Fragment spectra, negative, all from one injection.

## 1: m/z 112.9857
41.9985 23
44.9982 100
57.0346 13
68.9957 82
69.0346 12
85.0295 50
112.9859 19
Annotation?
Composition C2F3O2-; not identified further. Some main peaks are unassigned, so the spectrum may be mixed. Retention time: 4.0 min. Collision energy 30.

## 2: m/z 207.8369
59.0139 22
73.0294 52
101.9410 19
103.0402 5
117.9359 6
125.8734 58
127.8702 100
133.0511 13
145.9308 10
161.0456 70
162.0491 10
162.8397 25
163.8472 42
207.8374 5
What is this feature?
Likely inorganic or metal-containing ion. The spectrum may be mixed. Retention time: 4.0 min. Collision energy 30.

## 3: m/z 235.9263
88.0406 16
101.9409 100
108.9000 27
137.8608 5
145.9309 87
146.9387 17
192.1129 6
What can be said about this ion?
Likely inorganic or metal-containing ion. Retention time: 4.0 min. Collision energy 30.

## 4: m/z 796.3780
114.0561 45 C5H8NO2-
115.0598 4
224.1399 8 C11H18N3O2-
259.1089 4
330.1842 7
374.1717 9 C19H24N3O5-
375.1736 5 C11H27N4O10-
437.2207 6
438.2219 7
455.2314 9
456.2328 11
520.2681 5
544.2635 9 C23H38N5O10-
561.2720 30
562.2755 58 C28H40N3O9-
592.2877 8 C29H42N3O10-
635.3287 6 C31H47N4O10-
676.3355 28
677.3391 100 C33H49N4O11-
678.3428 5
707.3509 6 C34H51N4O12-
751.4200 6
Annotation?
Tentative composition C40H54N5O12-. A better scan would help confirm this. Retention time: 4.0 min. Collision energy 30.

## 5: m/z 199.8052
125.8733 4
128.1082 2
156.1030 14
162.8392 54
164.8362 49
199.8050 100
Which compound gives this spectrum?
Likely inorganic or metal-containing ion. A better scan would help confirm this. Retention time: 4.0 min. Collision energy 30.

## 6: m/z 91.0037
44.9982 100 CHO2-
Best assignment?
Composition C2H3O4-; not identified further. A better scan would help confirm this. Retention time: 4.1 min. Collision energy 30.

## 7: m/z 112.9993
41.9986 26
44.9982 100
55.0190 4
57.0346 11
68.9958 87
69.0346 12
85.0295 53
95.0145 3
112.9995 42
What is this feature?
C3HN2O3-; most likely C3H2N2O3 as [M-H]-. No structure assigned. The spectrum may be mixed. Retention time: 4.1 min. Collision energy 30.

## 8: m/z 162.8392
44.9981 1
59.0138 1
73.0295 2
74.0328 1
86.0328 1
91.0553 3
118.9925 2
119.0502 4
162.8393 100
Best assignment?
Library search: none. Formula: undetermined. Retention time: 4.1 min. Collision energy 30.

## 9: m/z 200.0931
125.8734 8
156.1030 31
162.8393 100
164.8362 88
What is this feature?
Tentative composition C9H14NO4-. The spectrum may be mixed. Retention time: 4.1 min. Collision energy 30.

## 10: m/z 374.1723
71.0251 10 C2H3N2O-
96.0091 9 C4H2NO2-
98.0248 100 C4H4NO2-
109.0170 26 C5H3NO2-•
129.1035 12 C6H13N2O-
130.0874 28 C6H12NO2-
146.0610 4 C9H8NO-
163.0879 14 C9H11N2O-
164.0720 10 C9H10NO2-
166.0874 28 C9H12NO2-
183.1141 27 C9H15N2O2-
193.0984 8 C10H13N2O2-
200.0724 7 C12H10NO2-
201.0671 6 C11H9N2O2-
210.0774 74 C10H12NO4-
211.1081 4 C10H15N2O3-
227.0825 5 C13H11N2O2-
244.0616 12 C13H10NO4-
260.1043 7 C13H14N3O3-
312.1722 8 C18H22N3O2-
330.1828 7 C18H24N3O3-
374.1723 18 C19H24N3O5- (precursor)
What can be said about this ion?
C19H24N3O5-; most likely C19H25N3O5 as [M-H]-. No structure assigned. Class: Carboxylic acids and derivatives. Retention time: 4.1 min. Collision energy 30.
Structure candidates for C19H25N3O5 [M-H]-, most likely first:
0.30 CCC(C)C(NC(=O)CC1NC(=O)C(Cc2ccccc2)NC1=O)C(=O)O
0.29 CC(C)CC(NC(=O)CC1NC(=O)C(Cc2ccccc2)NC1=O)C(=O)O
0.41 something else

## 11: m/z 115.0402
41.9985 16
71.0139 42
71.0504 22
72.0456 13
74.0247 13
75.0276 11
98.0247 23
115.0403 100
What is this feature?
Composition C5H7O3-; not identified further. Retention time: 4.1 min. Collision energy 30.

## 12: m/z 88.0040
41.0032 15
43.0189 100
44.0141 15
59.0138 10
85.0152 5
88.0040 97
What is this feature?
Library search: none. Formula: undetermined. Losses from the precursor: CO2 to 44.0141. Small ions: 41.0032 C2HO-. Retention time: 4.1 min. Collision energy 30.

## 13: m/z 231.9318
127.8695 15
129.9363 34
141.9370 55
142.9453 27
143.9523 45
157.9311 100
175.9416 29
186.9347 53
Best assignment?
Likely inorganic or metal-containing ion. Retention time: 4.1 min. Collision energy 30.

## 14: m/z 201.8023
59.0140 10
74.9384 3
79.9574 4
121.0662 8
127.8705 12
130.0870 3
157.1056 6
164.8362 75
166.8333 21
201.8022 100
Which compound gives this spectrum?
Likely inorganic or metal-containing ion. Retention time: 4.1 min. Collision energy 30.

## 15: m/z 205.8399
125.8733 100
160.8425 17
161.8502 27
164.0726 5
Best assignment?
Likely inorganic or metal-containing ion. Retention time: 4.1 min. Collision energy 30.

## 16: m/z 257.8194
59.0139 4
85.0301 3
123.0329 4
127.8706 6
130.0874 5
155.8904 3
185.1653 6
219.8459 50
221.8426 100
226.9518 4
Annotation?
Likely inorganic or metal-containing ion. A better scan would help confirm this. Retention time: 4.1 min. Collision energy 30.

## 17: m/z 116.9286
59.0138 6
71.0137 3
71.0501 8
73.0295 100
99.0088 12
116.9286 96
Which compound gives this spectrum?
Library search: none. Formula: undetermined. The spectrum may be mixed. Retention time: 4.1 min. Collision energy 30.

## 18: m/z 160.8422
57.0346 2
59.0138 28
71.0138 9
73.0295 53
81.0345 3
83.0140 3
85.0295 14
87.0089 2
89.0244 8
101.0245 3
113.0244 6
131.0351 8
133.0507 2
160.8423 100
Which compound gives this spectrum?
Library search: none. Formula: undetermined. The spectrum may be mixed. Retention time: 4.1 min. Collision energy 30.

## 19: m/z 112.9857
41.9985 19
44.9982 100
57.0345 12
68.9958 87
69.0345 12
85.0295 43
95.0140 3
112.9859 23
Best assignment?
Composition C2F3O2-; not identified further. Some main peaks are unassigned, so the spectrum may be mixed. Retention time: 4.1 min. Collision energy 30.

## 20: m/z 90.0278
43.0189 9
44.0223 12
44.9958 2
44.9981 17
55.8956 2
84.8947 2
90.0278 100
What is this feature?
Composition C3H5O3-; not identified further. What was isolated is the M+1 isotope of that ion. Retention time: 4.1 min. Collision energy 30.

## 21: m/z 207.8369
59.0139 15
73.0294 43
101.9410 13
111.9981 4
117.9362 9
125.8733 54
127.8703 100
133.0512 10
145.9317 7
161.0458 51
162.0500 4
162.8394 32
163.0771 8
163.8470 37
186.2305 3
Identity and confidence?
Likely inorganic or metal-containing ion. The spectrum may be mixed. Retention time: 4.1 min. Collision energy 30.

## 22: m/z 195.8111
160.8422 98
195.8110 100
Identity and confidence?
Likely inorganic or metal-containing ion. Retention time: 4.1 min. Collision energy 30.

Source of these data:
Organism or sample type: Lacticaseibacillus casei
MS platform: Thermo Orbitrap Exploris 120
Study design: Evolved and wild-type Lacticaseibacillus casei were exposed to hydrogen peroxide oxidative stress for 2 hours. Untargeted metabolomics compared the metabolic pathways of the two strains in positive and negative ion modes.
This injection: medium: MRS; dose: 1.5 mM; treatment: hydrogen peroxide oxidative stress; material: bacterial cells; method: negative ion mode, reversed phase; genotype: wild type; time: 2 hours
Dataset: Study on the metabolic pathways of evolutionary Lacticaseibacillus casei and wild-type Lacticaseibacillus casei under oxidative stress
